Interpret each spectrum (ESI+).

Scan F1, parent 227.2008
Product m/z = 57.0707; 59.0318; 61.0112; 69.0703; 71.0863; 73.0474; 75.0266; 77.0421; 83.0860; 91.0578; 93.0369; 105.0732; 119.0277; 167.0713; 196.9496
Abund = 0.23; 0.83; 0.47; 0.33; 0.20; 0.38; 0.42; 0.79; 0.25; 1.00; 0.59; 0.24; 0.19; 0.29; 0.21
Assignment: Tentative composition C14H27O2+. The call may need more than this one scan. Much of the strong signal is not assigned to this ion. The spectrum may be mixed. RT 0.2 min. CE 40.

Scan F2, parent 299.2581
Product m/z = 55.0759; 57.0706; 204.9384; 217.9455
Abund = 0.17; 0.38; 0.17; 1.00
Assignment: Tentative composition C18H35O3+. The spectrum may be mixed. RT 0.2 min. CE 40.

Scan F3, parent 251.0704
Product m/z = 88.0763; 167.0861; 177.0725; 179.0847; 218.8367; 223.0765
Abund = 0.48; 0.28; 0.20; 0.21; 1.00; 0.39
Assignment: Tentative composition C16H11O3+. The spectrum may be mixed. RT 0.2 min. CE 40.

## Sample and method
Species: Triticum aestivum
Mass spectrometer: Thermo Q Exactive HF-X Orbitrap
Sample metadata: strain: Zhoumai 22; method: positive polarity, C18; material: grain; extract: 80% methanol; chromatography: Reversed phase; Thermo Hypersil GOLD C18 (100 x 2.1mm, 1.9um); cultivar: ZM22
Dataset: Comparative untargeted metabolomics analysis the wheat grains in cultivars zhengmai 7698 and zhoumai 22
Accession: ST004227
